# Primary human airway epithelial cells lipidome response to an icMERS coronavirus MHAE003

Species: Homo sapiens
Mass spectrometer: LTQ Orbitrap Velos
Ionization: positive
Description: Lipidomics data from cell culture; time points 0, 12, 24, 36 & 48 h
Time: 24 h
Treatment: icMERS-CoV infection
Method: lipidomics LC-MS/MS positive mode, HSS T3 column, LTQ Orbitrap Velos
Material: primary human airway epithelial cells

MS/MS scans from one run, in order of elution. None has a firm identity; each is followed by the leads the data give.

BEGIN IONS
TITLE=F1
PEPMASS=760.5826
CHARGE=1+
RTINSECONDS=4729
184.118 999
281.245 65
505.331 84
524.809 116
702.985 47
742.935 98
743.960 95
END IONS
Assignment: Tentative composition C42H83NO8P+. A better scan would help confirm this. Some main peaks are unassigned, so the spectrum may be mixed.

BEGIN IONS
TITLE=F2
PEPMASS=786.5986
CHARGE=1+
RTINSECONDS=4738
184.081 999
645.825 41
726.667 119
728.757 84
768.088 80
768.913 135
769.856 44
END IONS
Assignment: Tentative composition C44H85NO8P+.

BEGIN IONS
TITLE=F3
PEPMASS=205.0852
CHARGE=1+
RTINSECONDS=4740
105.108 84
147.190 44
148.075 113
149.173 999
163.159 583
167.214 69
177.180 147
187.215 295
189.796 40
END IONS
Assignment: Tentative composition C12H13O3+. A better scan would help confirm this. Some main peaks are unassigned, so the spectrum may be mixed.

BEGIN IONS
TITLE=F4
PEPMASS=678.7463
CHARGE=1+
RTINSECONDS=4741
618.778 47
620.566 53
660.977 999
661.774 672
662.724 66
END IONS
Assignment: Likely inorganic or metal-containing ion. A better scan would help confirm this. Confidence 0.76.

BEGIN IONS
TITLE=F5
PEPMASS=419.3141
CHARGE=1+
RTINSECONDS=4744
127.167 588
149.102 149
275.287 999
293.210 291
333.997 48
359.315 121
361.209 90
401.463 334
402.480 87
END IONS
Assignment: Tentative composition C26H43O4+. A better scan would help confirm this. Some main peaks are unassigned, so the spectrum may be mixed.

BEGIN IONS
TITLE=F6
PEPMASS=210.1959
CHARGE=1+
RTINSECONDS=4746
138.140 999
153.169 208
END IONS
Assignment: Ion C12H24N3+, likely [M+H]+ of C12H23N3; structure open. A better scan would help confirm this. Confidence 0.79.

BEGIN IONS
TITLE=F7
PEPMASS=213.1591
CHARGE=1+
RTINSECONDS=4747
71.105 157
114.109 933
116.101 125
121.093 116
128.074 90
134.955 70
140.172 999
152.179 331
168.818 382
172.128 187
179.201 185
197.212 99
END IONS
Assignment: Ion formula C11H21N2O2+; adduct and structure open. A better scan would help confirm this. Some main peaks are unassigned, so the spectrum may be mixed.

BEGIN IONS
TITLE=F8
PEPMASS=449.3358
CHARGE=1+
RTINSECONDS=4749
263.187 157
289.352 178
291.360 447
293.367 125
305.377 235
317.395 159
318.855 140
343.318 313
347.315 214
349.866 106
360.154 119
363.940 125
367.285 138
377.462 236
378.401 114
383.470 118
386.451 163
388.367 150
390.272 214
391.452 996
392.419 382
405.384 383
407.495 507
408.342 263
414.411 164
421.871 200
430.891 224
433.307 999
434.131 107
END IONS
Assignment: Tentative composition C26H45N2O4+.

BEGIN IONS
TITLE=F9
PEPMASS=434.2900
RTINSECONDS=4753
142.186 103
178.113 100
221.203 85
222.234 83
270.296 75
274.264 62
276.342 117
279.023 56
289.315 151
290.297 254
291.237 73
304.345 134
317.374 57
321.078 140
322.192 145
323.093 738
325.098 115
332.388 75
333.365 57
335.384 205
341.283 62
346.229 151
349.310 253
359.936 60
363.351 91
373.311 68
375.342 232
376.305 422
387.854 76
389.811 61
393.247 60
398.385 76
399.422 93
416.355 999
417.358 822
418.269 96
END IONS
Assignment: Tentative composition C25H40NO5+. A better scan would help confirm this. Some main peaks are unassigned, so the spectrum may be mixed.

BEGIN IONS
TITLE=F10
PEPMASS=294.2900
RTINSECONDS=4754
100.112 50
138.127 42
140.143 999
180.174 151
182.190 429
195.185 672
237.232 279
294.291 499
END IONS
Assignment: Ion C18H36N3+, likely [M+H]+ of C18H35N3; structure open. Confidence 0.87.
Peak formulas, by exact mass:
- 294.291: C18H36N3+ (precursor)
- 237.232: C15H29N2+ loss of C3H7N
- 195.185: C12H23N2+ loss of C6H13N
- 182.190: C12H24N+ loss of C6H12N2
- 180.174: C12H22N+ loss of C6H14N2
- 140.143: C9H18N+ loss of C9H18N2
- 138.127: C9H16N+ loss of C9H20N2
- 100.112: C6H14N+ loss of C12H22N2

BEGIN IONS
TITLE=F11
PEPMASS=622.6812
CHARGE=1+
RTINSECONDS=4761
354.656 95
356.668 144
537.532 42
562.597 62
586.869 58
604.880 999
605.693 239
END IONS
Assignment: Likely inorganic or metal-containing ion. Confidence 0.80.

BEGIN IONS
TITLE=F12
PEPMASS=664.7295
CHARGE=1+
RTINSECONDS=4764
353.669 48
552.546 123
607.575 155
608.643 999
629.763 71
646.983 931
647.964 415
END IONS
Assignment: Likely inorganic or metal-containing ion. Confidence 0.80.

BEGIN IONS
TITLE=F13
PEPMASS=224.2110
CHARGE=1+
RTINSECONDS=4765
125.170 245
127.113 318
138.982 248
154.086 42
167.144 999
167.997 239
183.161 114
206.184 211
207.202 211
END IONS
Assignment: Ion formula C13H26N3+; adduct and structure open. A better scan would help confirm this. Some main peaks are unassigned, so the spectrum may be mixed.

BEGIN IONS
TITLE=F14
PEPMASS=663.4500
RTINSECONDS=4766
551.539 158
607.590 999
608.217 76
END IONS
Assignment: Ion formula C42H64O4P+; adduct and structure open. A better scan would help confirm this. Some main peaks are unassigned, so the spectrum may be mixed.

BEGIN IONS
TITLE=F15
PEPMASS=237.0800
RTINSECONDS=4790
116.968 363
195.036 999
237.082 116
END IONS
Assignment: Probably not a sample metabolite as such: calcium adduct ion, CaC8H21O3S+. Confidence 0.93.

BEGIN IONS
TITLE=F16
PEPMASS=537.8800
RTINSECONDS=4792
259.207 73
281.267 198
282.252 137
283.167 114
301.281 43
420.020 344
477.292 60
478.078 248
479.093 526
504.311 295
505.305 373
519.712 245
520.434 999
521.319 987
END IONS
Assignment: Likely inorganic or metal-containing ion. A better scan would help confirm this. Confidence 0.78.
